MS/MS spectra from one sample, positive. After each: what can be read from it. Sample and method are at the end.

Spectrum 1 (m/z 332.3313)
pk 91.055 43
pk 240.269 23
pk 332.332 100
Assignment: Tentatively Benzyl-dimethyl-tetradecylammonium, CCCCCCCCCCCCCC[N+](C)(C)Cc1ccccc1 or a related isomer (C23H42N, [M]+). Class: Benzene and substituted derivatives. RT 1.1 min.
Annotated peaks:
  91.055: C7H7+
  240.269: C16H34N+ (loss of C7H8)
  332.332: C23H42N+ (precursor)
Structure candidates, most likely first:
  Benzyl-dimethyl-tetradecylammonium, CCCCCCCCCCCCCC[N+](C)(C)Cc1ccccc1 as [M]+, p=0.58
  Piptamine(antibiotic), CCCCCCCCCCCCCCCN(C)Cc1ccccc1 as [M+H]+, p=0.05
  N-benzylhexadecan-1-amine, CCCCCCCCCCCCCCCCNCc1ccccc1 as [M+H]+, p=0.04
  other, p=0.33

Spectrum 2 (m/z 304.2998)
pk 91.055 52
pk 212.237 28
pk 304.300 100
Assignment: [M]+ of C21H38N: Benzododecinium, CCCCCCCCCCCC[N+](C)(C)Cc1ccccc1, or an isomer much like it. Class: Benzene and substituted derivatives. RT 1.0 min.
Annotated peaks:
  91.055: C7H7+
  212.237: C14H30N+ (loss of C7H8)
  304.300: C21H38N+ (precursor)
Structure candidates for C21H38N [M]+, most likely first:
  Benzododecinium, CCCCCCCCCCCC[N+](C)(C)Cc1ccccc1, p=0.48
  other, p=0.52

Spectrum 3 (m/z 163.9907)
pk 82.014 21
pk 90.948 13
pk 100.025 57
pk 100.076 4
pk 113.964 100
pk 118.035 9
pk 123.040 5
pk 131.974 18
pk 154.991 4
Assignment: Probably not a sample metabolite as such: iron adduct ion, FeC5H6N3+. RT 1.1 min.

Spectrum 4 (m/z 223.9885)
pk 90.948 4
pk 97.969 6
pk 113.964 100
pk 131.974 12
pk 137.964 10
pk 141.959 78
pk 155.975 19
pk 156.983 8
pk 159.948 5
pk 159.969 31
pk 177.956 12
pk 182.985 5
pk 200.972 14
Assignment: Likely inorganic or metal-containing ion. RT 1.1 min.

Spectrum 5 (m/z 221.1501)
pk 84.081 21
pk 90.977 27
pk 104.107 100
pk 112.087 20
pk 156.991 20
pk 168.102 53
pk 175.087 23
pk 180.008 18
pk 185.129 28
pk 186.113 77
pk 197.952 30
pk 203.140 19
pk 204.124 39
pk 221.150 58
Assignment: Ion formula probably C9H21N2O4+. RT 1.1 min.
Annotated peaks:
  84.081: C5H10N+ (loss of C4H11NO4)
  104.107: C5H14NO+ (loss of C4H7NO3)
  168.102: C9H14NO2+ (loss of 2 H2O + NH3)
  185.129: C9H17N2O2+ (loss of 2 H2O)
  186.113: C9H16NO3+ (loss of H2O + NH3)
  203.140: C9H19N2O3+ (loss of H2O)
  204.124: C9H18NO4+ (loss of NH3)
  221.150: C9H21N2O4+ (precursor)
Structure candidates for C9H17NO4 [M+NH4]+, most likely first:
  hyacinthacine B7, CC1CC(O)C2C(O)C(O)C(CO)N12, p=0.10
  other, p=0.90

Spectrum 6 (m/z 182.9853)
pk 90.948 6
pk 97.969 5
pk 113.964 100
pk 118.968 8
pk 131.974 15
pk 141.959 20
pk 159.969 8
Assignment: Likely inorganic or metal-containing ion. RT 1.1 min.

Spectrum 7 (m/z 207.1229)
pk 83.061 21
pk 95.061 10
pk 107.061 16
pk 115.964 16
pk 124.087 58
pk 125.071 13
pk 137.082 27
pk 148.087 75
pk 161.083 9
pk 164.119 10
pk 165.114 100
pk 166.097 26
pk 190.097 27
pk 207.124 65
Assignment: Losses from the precursor: NH3 to 190.097, C2H2O to 165.114. Fragments with one fitting formula: 164.119 C9H14N3+, 161.083 C8H9N4+, 125.071 C6H9N2O+, 124.087 C6H10N3+, 107.061 C6H7N2+, 95.061 C5H7N2+, 83.061 C4H7N2+. No confident formula. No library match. RT 1.0 min.

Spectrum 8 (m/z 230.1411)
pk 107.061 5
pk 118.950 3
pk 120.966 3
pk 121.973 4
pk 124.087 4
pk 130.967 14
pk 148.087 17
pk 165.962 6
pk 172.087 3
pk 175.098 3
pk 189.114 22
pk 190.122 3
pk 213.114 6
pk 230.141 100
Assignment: Ion formula probably C12H16N5+. RT 1.0 min.
Annotated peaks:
  107.061: C6H7N2+ (loss of C6H9N3)
  124.087: C6H10N3+ (loss of C6H6N2)
  148.087: C8H10N3+ (loss of C4H6N2)
  172.087: C10H10N3+ (loss of C2H6N2)
  175.098: C9H11N4+ (loss of C3H5N)
  189.114: C10H13N4+ (loss of C2H3N)
  190.122: C10H14N4+•
  213.114: C12H13N4+ (loss of NH3)
  230.141: C12H16N5+ (precursor)

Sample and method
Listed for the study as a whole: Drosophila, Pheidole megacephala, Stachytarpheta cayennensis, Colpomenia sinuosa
Instrument: Q Exactive
Method: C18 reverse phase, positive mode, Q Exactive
Latitude and longitude as deposited: 21.62 N, 158.02 W
Material: insect
Extract: methanol-water (4:1)
Dataset: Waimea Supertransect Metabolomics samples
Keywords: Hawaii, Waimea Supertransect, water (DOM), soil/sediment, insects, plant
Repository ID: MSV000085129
